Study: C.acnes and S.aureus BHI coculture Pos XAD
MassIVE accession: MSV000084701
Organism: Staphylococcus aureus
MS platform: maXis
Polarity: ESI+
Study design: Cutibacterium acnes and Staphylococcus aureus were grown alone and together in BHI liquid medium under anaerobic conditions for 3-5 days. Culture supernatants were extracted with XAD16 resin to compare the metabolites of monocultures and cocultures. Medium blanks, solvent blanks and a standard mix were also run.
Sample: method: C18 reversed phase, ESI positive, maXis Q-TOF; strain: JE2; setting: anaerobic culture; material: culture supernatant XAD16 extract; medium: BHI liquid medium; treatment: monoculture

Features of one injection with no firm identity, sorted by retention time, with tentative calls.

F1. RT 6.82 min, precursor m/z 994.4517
MZ = 229.1520, rel = 162
MZ = 233.1282, rel = 413, ion = C13H17N2O2+
MZ = 244.1258, rel = 284
MZ = 245.1127, rel = 177
MZ = 261.1220, rel = 790, ion = C14H17N2O3+
MZ = 359.1217, rel = 273, ion = C18H19N2O6+
MZ = 376.1858, rel = 999
MZ = 377.1858, rel = 217
MZ = 470.2572, rel = 262
MZ = 489.2702, rel = 215
MZ = 506.1917, rel = 312
MZ = 573.2648, rel = 135
MZ = 574.2512, rel = 164
MZ = 591.2759, rel = 270
MZ = 619.2713, rel = 561
MZ = 620.2664, rel = 149
MZ = 879.3856, rel = 174
MZ = 994.4634, rel = 197
Ion formula probably C47H64N9O15+.

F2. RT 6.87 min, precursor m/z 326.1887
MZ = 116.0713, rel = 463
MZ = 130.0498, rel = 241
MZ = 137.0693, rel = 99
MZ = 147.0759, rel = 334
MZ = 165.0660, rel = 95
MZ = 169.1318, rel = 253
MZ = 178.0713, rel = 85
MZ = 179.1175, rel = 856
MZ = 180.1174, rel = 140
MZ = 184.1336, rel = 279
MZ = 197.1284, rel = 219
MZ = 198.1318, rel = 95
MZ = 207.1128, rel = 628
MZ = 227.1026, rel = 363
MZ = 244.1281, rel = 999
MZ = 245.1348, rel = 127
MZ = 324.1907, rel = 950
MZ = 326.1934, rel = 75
Not annotated.

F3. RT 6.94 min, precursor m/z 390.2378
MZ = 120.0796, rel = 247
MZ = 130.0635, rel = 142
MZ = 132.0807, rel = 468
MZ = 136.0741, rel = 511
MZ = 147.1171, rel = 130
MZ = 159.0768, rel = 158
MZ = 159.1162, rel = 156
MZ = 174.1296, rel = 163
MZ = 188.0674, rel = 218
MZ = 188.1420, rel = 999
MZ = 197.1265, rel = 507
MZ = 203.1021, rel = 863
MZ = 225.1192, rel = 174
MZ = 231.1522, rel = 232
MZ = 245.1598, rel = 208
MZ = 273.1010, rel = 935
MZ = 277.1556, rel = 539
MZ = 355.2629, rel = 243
Ion formula probably C21H32N3O4+. A better scan would help confirm this.

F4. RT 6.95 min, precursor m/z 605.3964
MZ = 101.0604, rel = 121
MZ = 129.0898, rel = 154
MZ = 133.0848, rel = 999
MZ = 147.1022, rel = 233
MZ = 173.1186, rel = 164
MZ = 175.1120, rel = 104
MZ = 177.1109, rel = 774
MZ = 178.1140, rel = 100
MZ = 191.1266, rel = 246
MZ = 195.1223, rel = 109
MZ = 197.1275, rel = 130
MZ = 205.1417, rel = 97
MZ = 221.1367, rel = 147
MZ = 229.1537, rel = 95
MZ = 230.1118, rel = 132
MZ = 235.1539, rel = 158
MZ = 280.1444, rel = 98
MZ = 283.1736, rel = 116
No confident match or formula.

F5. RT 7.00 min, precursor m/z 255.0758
MZ = 154.0635, rel = 81
MZ = 181.0744, rel = 716
MZ = 182.0577, rel = 62
MZ = 182.0794, rel = 94
MZ = 209.0699, rel = 316, ion = C13H9N2O+ loss of CH2O2
MZ = 210.0689, rel = 35
MZ = 227.0808, rel = 999, ion = C13H11N2O2+ loss of CO
MZ = 228.0827, rel = 211
MZ = 229.0851, rel = 23
MZ = 237.0666, rel = 26
MZ = 255.0750, rel = 47, ion = C14H11N2O3+ precursor
Ion formula probably C14H11N2O3+. This spectrum alone may not be enough to confirm it.
Candidates for C14H10N2O3 [M+H]+, with the chance of each: 9% 9H-Pyrido(3,4-b)indole-3-carboxylic acid, 1-acetyl-, CC(=O)c1nc(C(=O)O)cc2c1[nH]c1ccccc12; 3% O=C(O)c1cc2c([nH]c3ccccc32)c(C=CO)n1 (in silico); 88% none of these

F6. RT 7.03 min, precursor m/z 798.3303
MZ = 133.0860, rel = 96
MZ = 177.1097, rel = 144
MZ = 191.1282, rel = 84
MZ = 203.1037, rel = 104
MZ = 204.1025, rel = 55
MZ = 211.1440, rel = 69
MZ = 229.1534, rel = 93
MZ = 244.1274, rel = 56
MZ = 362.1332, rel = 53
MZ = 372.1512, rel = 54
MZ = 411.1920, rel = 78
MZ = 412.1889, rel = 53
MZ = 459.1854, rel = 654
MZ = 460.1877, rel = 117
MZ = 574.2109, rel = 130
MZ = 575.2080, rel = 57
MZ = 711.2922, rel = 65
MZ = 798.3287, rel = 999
By mass alone: 133.0860 C6H13O3+.

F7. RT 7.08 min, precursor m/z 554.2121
MZ = 129.0902, rel = 42, ion = C7H13O2+
MZ = 131.0878, rel = 35
MZ = 133.0838, rel = 224
MZ = 136.0751, rel = 346, ion = C8H10NO+
MZ = 137.0794, rel = 52
MZ = 147.1039, rel = 81
MZ = 177.1131, rel = 94
MZ = 178.1123, rel = 33
MZ = 183.1469, rel = 69
MZ = 191.1298, rel = 39
MZ = 227.1002, rel = 74
MZ = 229.1547, rel = 60, ion = C11H21N2O3+
MZ = 235.1543, rel = 50
MZ = 245.1124, rel = 999, ion = C10H17N2O5+
MZ = 246.1186, rel = 109
MZ = 257.1352, rel = 34
MZ = 282.1100, rel = 121, ion = C14H18O6+•
MZ = 479.2712, rel = 36
Ion C28H32N3O9+, likely [M+H]+ of C28H31N3O9; structure open.

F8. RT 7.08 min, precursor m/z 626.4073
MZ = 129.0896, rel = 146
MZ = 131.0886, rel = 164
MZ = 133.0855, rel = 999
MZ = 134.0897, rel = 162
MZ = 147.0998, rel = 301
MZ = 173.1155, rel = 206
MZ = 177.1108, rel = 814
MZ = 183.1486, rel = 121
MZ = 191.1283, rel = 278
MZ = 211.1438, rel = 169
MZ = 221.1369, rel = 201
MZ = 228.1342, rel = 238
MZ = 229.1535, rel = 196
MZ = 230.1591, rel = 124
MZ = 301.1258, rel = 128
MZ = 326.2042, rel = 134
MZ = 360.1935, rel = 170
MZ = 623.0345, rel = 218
By mass alone: 133.0855 C6H13O3+.

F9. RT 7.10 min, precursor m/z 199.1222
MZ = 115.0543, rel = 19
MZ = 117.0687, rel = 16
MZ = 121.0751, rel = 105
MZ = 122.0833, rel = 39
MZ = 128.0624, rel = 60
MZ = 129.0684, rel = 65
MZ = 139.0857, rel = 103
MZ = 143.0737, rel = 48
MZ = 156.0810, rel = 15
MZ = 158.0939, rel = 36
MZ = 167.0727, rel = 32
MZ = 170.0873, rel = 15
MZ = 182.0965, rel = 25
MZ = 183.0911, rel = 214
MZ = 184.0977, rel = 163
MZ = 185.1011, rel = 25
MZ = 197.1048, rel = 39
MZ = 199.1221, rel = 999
The ion is C13H15N2+. A better scan would help confirm this.

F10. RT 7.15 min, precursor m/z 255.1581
MZ = 95.0857, rel = 234, ion = C7H11+
MZ = 107.0881, rel = 197
MZ = 109.1012, rel = 589, ion = C8H13+
MZ = 111.0810, rel = 378, ion = C7H11O+
MZ = 121.0979, rel = 162
MZ = 123.1165, rel = 154, ion = C9H15+
MZ = 125.0910, rel = 156
MZ = 135.0805, rel = 280, ion = C9H11O+
MZ = 137.0965, rel = 338, ion = C9H13O+
MZ = 139.0773, rel = 375
MZ = 149.1321, rel = 821, ion = C11H17+
MZ = 151.1454, rel = 420
MZ = 153.0896, rel = 136, ion = C9H13O2+
MZ = 167.1416, rel = 481, ion = C11H19O+ loss of C3H4O3
MZ = 177.1247, rel = 154
MZ = 191.1425, rel = 323, ion = C13H19O+ loss of CH2O2 + H2O
MZ = 193.1553, rel = 154
MZ = 195.1373, rel = 999, ion = C12H19O2+ loss of C2H4O2
Ion C14H23O4+, likely [M+H]+ of C14H22O4; structure open. A better scan would help confirm this.

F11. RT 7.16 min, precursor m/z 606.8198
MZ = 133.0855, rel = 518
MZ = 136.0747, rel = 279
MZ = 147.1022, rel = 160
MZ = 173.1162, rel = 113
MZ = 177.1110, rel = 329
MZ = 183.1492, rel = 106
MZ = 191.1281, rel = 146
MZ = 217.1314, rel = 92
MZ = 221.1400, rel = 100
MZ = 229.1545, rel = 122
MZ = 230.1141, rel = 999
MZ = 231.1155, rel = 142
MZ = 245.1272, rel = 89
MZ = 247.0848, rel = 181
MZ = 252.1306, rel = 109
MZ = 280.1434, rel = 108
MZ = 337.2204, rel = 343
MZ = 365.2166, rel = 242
By mass alone: 133.0855 C6H13O3+.

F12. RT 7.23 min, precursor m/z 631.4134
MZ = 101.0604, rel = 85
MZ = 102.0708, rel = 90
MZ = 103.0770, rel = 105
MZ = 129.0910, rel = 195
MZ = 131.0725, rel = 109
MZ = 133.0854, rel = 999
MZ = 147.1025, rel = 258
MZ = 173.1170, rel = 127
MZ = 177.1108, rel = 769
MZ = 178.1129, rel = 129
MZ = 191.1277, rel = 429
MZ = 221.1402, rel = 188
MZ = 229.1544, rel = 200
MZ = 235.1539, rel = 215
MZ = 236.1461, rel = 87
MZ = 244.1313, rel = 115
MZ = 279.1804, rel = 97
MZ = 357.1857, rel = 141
By mass alone: 173.1170 C9H17O3+, 133.0854 C6H13O3+, 129.0910 C7H13O2+.

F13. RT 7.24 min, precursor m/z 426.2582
MZ = 116.0666, rel = 47
MZ = 133.0639, rel = 79, ion = C9H9O+
MZ = 151.1245, rel = 50
MZ = 169.1290, rel = 49
MZ = 184.1283, rel = 195
MZ = 185.0693, rel = 54, ion = C11H9N2O+
MZ = 199.0873, rel = 149
MZ = 203.1040, rel = 93
MZ = 211.1325, rel = 49, ion = C12H19O3+
MZ = 213.0621, rel = 53
MZ = 215.1382, rel = 999, ion = C10H19N2O3+
MZ = 216.1407, rel = 85
MZ = 218.0999, rel = 48
MZ = 222.1321, rel = 49, ion = C9H20NO5+
MZ = 227.0805, rel = 69, ion = C13H11N2O2+
MZ = 231.0763, rel = 52, ion = C12H11N2O3+
MZ = 259.1499, rel = 47
MZ = 294.1572, rel = 64
Ion formula probably C21H36N3O6+.

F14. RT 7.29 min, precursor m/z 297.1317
MZ = 105.0695, rel = 232, ion = C8H9+
MZ = 107.0869, rel = 48
MZ = 110.1007, rel = 55
MZ = 112.1133, rel = 44
MZ = 123.0466, rel = 68
MZ = 123.0910, rel = 43
MZ = 133.0636, rel = 999, ion = C9H9O+
MZ = 134.0658, rel = 150
MZ = 137.0568, rel = 55
MZ = 151.0827, rel = 81
MZ = 165.0628, rel = 84
MZ = 179.1180, rel = 80
MZ = 182.0793, rel = 42
MZ = 189.1583, rel = 41
MZ = 193.0882, rel = 73
MZ = 196.0025, rel = 52
MZ = 208.1004, rel = 45
MZ = 222.0847, rel = 45
Ion formula probably C15H21O6+.

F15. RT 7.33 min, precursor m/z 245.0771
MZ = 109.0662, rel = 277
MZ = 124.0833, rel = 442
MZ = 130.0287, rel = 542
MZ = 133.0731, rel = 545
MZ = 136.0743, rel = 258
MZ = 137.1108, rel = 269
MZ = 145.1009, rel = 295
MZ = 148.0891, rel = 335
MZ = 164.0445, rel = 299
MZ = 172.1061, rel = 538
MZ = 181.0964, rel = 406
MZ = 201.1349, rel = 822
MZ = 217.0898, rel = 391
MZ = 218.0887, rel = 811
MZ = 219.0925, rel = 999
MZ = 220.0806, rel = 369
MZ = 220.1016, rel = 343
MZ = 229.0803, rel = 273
Ion formula probably C12H14NaO4+. A better scan would help confirm this. Some main peaks are unassigned, so the spectrum may be mixed.

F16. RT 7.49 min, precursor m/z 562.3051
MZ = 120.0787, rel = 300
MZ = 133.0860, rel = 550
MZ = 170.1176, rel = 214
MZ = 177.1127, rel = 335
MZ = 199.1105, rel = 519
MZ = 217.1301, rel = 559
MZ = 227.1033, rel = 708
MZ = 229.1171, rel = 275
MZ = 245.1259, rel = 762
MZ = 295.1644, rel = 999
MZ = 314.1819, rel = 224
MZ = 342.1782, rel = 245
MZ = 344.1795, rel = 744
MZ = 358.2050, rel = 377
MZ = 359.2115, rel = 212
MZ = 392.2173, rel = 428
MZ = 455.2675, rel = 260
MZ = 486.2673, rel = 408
By mass alone: 170.1176 C9H16NO2+, 133.0860 C6H13O3+.

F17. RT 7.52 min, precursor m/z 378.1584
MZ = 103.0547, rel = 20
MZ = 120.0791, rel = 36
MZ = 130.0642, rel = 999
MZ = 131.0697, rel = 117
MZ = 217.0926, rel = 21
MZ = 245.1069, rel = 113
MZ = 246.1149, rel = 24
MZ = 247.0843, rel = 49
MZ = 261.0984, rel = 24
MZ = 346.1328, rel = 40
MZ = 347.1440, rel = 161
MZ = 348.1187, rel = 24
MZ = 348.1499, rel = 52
By mass alone: 130.0642 C9H8N+.

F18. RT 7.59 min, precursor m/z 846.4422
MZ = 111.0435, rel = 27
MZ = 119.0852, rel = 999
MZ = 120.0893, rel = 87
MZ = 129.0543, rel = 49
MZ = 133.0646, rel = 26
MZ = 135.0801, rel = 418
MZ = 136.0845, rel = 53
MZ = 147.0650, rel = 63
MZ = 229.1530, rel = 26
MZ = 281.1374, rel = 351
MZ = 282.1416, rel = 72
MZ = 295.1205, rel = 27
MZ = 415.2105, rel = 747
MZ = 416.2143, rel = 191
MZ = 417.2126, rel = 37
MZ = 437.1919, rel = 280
By mass alone: 135.0801 C9H11O+, 119.0852 C9H11+.

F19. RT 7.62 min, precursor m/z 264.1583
MZ = 103.0547, rel = 126, ion = C8H7+
MZ = 120.0800, rel = 999, ion = C8H10N+
MZ = 121.0825, rel = 112
MZ = 131.0490, rel = 43, ion = C9H7O+
MZ = 149.0614, rel = 46
MZ = 166.0873, rel = 91
Tentatively 2-(4-methylpentanoylamino)-3-phenylpropanoic acid, CC(C)CCC(=O)NC(Cc1ccccc1)C(=O)O or a related isomer (C15H21NO3, [M+H]+). Class: Carboxylic acids and derivatives.

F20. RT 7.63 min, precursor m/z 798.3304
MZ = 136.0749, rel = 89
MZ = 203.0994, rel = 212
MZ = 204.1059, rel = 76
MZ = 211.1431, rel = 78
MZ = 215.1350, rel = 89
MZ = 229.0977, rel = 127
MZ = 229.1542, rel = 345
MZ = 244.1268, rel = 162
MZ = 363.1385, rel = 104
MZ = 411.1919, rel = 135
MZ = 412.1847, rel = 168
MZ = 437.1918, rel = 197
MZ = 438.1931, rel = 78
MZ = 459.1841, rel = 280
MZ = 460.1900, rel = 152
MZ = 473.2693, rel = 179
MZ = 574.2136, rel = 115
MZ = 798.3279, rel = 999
Unknown.

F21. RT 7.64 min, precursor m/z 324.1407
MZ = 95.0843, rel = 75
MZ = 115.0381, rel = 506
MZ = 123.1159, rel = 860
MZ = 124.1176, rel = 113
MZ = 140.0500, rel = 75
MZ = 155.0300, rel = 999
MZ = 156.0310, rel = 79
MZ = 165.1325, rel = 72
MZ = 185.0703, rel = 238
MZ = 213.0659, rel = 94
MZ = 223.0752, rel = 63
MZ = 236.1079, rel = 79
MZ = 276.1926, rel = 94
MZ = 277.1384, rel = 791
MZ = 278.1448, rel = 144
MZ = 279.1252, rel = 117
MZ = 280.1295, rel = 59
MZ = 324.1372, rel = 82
The ion is C14H23NNaO6+. A better scan would help confirm this.

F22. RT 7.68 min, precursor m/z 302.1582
MZ = 95.0850, rel = 81, ion = C7H11+
MZ = 101.0714, rel = 88
MZ = 103.0582, rel = 51
MZ = 109.1039, rel = 80
MZ = 110.1069, rel = 65
MZ = 123.0825, rel = 49
MZ = 123.1151, rel = 140
MZ = 129.0661, rel = 146
MZ = 130.0497, rel = 999, ion = C5H8NO3+
MZ = 137.0973, rel = 69
MZ = 142.1223, rel = 76, ion = C8H16NO+
MZ = 144.0417, rel = 243
MZ = 147.0774, rel = 146
MZ = 151.1096, rel = 54
MZ = 170.0588, rel = 121, ion = C11H8NO+
MZ = 172.1707, rel = 205
MZ = 174.0551, rel = 49
MZ = 182.1555, rel = 49
Ion C14H24NO6+, likely [M+H]+ of C14H23NO6; structure open. This ion alone may not settle the call.

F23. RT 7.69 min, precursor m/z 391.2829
MZ = 107.0862, rel = 70
MZ = 121.0986, rel = 53
MZ = 123.0784, rel = 54
MZ = 133.1030, rel = 51
MZ = 145.1013, rel = 84, ion = C11H13+
MZ = 147.1147, rel = 52
MZ = 159.1179, rel = 123
MZ = 161.1336, rel = 63
MZ = 173.1324, rel = 54, ion = C13H17+
MZ = 175.1100, rel = 76
MZ = 177.1267, rel = 76, ion = C12H17O+
MZ = 199.1492, rel = 55
MZ = 213.1629, rel = 57, ion = C16H21+
MZ = 235.1692, rel = 51, ion = C15H23O2+
MZ = 337.2513, rel = 56, ion = C24H33O+ loss of 3 H2O
MZ = 355.2583, rel = 108
MZ = 373.2726, rel = 999, ion = C24H37O3+ loss of H2O
MZ = 374.2781, rel = 173
Tentatively CC(CCC(=O)O)C1CCC2C3CC(=O)C4CC(O)CCC4(C)C3CCC12C or a related isomer (C24H38O4, [M+H]+). Class: Steroids and steroid derivatives. A better scan would help confirm this.
Candidates for C24H38O4 [M+H]+, with the chance of each: 43% CC(CCC(=O)O)C1CCC2C3CC(=O)C4CC(O)CCC4(C)C3CCC12C; 9% 3a,7k-chenodeoxy-cholic-acid, CC(CCC(=O)O)C1CCC2C3C(=O)CC4CC(O)CCC4(C)C3CCC12C; 7% 3beta-Hydroxy-11-oxo-5beta-cholan-24-oic Acid, CC(CCC(=O)O)C1CCC2C3CCC4CC(O)CCC4(C)C3C(=O)CC12C; 3% CC(CCC(=O)O)C1CCC2C3CCC4CC(O)C(=O)CC4(C)C3CCC12C; 38% none of these

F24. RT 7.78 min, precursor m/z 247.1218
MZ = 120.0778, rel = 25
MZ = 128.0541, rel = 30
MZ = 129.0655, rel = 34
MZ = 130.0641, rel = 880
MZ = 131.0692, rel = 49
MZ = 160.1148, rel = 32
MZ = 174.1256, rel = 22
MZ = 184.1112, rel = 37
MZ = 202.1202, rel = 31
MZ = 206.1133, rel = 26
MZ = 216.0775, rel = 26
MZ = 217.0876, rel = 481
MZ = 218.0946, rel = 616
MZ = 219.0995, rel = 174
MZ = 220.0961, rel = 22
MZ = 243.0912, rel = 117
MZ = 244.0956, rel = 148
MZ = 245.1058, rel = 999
Ion formula probably C17H15N2+.

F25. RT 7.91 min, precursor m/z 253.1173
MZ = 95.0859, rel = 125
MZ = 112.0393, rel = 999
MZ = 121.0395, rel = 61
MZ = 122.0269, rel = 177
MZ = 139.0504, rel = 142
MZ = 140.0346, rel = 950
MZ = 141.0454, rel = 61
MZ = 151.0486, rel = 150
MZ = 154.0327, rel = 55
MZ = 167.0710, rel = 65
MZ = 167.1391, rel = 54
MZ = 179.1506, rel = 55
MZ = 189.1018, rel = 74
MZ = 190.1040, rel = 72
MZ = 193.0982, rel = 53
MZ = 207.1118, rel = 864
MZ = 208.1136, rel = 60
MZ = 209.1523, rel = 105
Neutral losses: CH2O2 to 207.1118. By mass alone: 112.0393 C5H6NO2+, 95.0859 C7H11+.
